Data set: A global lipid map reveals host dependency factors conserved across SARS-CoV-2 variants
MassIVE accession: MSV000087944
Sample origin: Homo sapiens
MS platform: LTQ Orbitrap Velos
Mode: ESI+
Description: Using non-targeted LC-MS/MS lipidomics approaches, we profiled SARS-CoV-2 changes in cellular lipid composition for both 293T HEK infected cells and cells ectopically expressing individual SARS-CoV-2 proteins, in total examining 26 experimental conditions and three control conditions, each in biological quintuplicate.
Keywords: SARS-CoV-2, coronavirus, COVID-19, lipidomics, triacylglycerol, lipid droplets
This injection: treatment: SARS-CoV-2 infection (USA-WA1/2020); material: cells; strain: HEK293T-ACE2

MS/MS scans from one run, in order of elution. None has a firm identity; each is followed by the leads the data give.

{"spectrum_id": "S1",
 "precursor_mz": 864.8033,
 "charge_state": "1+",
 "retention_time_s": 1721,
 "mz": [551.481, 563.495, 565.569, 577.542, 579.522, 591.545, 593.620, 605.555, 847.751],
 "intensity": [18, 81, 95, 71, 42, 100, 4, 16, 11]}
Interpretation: Composition C54H106NO6+; not identified further. A better scan would help confirm this.

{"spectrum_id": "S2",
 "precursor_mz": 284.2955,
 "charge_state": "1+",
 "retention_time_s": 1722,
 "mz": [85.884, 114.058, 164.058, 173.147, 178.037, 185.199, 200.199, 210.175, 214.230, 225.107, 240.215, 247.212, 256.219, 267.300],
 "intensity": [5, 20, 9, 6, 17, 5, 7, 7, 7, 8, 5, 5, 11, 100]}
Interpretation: Best ion formula, uncertain: C18H38NO+. Much of the strong signal is not assigned to this ion.

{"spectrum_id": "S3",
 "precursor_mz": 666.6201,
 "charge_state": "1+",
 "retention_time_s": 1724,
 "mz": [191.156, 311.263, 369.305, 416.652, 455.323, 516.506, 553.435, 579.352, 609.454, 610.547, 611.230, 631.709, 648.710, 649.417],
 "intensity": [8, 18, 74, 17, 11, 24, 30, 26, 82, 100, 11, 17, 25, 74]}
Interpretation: Best ion formula, uncertain: C45H80NO2+. A better scan would help confirm this.

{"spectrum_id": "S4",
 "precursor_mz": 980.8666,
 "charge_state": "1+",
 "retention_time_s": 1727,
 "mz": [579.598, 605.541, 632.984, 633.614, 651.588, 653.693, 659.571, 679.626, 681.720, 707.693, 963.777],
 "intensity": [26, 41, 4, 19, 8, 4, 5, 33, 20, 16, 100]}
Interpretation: Best ion formula, uncertain: C63H114NO6+.

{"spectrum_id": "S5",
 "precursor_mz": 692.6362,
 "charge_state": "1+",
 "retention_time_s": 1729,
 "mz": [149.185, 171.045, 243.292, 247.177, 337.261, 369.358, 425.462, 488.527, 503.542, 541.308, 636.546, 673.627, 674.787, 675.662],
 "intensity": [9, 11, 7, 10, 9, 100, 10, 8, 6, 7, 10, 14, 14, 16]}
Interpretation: Best ion formula, uncertain: C47H82NO2+.

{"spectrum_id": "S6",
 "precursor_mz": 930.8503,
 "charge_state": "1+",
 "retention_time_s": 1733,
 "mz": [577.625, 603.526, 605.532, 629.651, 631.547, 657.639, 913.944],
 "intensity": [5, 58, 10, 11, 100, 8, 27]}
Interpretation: Composition C59H112NO6+; not identified further.

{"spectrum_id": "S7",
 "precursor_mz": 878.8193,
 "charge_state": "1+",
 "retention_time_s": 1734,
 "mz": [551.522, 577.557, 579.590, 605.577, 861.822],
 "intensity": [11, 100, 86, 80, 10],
 "label": ["", "C38H73O3+", "", "", ""]}
Interpretation: Best ion formula, uncertain: C55H108NO6+. Likely class: Glycerolipids. Confidence 0.74.

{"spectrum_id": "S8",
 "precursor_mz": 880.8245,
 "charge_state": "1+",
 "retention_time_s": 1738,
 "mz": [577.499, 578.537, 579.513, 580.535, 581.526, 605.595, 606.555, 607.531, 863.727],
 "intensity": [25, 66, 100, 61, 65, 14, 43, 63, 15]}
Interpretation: Composition C55H108NO6+; not identified further. The selected precursor is its M+2 isotope peak.

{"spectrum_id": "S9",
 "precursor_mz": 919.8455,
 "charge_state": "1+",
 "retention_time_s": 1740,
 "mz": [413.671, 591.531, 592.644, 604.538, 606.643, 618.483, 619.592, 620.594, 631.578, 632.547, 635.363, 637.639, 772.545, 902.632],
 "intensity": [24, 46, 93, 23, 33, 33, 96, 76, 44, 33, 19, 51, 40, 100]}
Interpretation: Best ion formula, uncertain: C57H111N2O6+. Another ion of the same compound would help confirm this.

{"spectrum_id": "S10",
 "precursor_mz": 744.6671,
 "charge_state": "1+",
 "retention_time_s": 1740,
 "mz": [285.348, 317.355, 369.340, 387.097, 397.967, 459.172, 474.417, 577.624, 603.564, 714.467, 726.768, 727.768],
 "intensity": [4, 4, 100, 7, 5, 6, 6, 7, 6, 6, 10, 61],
 "label": ["", "", "C26H43N+•", "", "", "", "", "", "", "", "", ""]}
Interpretation: Best ion formula, uncertain: C51H86NO2+. A better scan would help confirm this. Confidence 0.70.

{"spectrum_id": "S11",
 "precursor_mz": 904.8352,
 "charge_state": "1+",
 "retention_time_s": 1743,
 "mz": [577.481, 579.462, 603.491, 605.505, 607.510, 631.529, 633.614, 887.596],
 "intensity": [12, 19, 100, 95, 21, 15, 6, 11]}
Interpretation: Composition C57H110NO6+; not identified further. A better scan would help confirm this. Much of the strong signal is not assigned to this ion.

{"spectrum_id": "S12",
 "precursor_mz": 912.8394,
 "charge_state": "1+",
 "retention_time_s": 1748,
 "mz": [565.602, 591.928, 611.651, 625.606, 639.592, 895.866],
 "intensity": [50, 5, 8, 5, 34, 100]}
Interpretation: Best ion formula, uncertain: C59H110NO5+. A better scan would help confirm this. Much of the strong signal is not assigned to this ion.

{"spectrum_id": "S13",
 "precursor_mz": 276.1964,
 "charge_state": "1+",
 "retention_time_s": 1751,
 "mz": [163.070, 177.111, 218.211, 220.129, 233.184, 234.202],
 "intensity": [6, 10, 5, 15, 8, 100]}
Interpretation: Composition C17H26NO2+; not identified further. A better scan would help confirm this. Much of the strong signal is not assigned to this ion.

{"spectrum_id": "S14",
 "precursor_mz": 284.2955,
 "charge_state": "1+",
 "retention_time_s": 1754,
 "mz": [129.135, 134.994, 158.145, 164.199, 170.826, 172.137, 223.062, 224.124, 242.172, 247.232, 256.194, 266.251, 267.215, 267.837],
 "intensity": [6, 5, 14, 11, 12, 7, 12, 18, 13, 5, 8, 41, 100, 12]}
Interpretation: Best ion formula, uncertain: C18H38NO+. Much of the strong signal is not assigned to this ion.

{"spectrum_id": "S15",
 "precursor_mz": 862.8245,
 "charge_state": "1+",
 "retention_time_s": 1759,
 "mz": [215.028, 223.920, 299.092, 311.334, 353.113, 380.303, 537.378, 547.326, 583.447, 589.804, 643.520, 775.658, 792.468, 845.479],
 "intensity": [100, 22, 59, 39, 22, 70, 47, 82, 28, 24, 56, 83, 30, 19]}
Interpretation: Composition C55H108NO5+; not identified further. A better scan would help confirm this. Much of the strong signal is not assigned to this ion.
